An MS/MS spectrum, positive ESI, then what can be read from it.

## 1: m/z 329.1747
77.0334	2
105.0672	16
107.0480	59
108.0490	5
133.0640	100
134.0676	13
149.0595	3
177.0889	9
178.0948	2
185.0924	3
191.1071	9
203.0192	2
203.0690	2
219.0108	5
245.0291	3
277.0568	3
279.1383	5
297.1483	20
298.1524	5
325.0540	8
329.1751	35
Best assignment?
Neutral losses: CH4O to 297.1483. Composition C20H25O4+; not identified further.
